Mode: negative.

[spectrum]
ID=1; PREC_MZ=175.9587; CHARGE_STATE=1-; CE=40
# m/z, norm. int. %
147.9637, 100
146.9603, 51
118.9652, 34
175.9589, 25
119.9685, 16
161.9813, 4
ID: Reads as inorganic or metal-containing ion. (p = 0.80). Retention 0.6 min.

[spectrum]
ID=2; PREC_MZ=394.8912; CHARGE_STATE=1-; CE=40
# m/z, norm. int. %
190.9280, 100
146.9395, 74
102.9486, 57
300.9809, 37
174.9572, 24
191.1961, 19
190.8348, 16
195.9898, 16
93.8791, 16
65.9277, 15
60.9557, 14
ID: Reads as inorganic or metal-containing ion. (p = 0.80). Retention 0.6 min.

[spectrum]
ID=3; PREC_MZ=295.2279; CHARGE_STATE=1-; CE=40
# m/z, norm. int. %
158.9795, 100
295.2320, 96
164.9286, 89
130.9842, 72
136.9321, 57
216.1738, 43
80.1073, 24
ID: Reads as inorganic or metal-containing ion. (p = 0.80) The spectrum may be mixed. Retention 0.6 min.

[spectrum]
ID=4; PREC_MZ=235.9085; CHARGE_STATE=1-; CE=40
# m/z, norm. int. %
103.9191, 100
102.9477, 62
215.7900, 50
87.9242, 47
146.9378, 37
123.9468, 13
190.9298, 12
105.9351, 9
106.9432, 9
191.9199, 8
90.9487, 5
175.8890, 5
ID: Reads as inorganic or metal-containing ion. (p = 0.80) The spectrum may be mixed. Retention 0.6 min.

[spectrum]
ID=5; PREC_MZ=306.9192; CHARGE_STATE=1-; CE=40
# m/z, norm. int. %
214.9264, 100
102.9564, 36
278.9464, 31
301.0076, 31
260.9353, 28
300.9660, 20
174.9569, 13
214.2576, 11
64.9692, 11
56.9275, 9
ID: Reads as inorganic or metal-containing ion. (p = 0.80) The spectrum may be mixed. Retention 0.6 min.

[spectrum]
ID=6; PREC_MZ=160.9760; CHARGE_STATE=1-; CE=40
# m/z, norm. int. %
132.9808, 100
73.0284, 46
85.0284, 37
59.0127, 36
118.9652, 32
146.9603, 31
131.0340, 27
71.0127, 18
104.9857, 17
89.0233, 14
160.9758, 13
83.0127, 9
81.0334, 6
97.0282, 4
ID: Precursor loses CO to 132.9808, C2H2O to 118.9652. The spectrum may be mixed. Retention 0.6 min.

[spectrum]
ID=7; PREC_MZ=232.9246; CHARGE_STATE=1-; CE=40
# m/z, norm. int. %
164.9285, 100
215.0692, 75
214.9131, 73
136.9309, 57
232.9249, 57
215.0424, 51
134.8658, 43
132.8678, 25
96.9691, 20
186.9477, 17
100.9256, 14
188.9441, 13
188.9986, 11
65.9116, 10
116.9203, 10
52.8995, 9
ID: Reads as inorganic or metal-containing ion. (p = 0.80) The spectrum may be mixed. Retention 0.6 min.

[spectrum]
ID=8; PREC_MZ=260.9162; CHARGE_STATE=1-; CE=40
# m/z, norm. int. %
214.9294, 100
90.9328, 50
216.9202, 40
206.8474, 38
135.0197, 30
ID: Reads as inorganic or metal-containing ion. (p = 0.65). Retention 0.6 min.

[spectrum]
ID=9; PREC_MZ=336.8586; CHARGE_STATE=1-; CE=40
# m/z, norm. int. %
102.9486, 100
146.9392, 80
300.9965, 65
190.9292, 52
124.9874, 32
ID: Reads as inorganic or metal-containing ion. (p = 0.65). Retention 0.6 min.

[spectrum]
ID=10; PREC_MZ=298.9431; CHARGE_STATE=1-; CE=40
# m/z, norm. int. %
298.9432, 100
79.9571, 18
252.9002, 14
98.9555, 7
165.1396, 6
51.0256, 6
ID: Reads as inorganic or metal-containing ion. (p = 0.65). Retention 0.6 min.

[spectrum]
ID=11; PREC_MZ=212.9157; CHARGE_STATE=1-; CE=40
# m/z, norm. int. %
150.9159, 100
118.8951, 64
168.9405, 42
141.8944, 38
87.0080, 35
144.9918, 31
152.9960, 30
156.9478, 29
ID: Reads as inorganic or metal-containing ion. (p = 0.80) The spectrum may be mixed. Retention 0.6 min.

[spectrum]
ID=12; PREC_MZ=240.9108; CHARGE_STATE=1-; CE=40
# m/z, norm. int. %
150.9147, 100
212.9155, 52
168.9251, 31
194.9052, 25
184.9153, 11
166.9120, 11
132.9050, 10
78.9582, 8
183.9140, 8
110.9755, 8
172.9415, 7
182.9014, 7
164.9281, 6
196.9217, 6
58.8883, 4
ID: Reads as inorganic or metal-containing ion. (p = 0.80). Retention 0.6 min.

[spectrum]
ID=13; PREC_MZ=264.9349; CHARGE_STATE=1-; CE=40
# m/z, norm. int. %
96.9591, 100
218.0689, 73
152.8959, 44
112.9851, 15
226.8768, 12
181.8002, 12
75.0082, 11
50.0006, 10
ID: Reads as inorganic or metal-containing ion. (p = 0.65) The spectrum may be mixed. Retention 0.6 min.

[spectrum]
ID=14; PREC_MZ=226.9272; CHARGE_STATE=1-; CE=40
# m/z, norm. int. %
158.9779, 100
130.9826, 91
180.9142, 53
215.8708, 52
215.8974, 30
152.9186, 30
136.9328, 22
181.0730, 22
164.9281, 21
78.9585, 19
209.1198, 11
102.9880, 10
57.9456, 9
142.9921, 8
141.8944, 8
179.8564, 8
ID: Reads as inorganic or metal-containing ion. (p = 0.80) The spectrum may be mixed. Retention 0.6 min.

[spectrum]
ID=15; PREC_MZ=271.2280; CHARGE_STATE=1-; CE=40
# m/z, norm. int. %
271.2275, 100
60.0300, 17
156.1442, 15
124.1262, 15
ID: Ion formula probably C16H31O3-. Retention 0.6 min.

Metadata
Organism: Triticum aestivum
Instrument: Thermo Q Exactive HF-X Orbitrap
Material: grain
Strain: Zhoumai 22
Extract: 80% methanol
Method: negative polarity, C18
Sample: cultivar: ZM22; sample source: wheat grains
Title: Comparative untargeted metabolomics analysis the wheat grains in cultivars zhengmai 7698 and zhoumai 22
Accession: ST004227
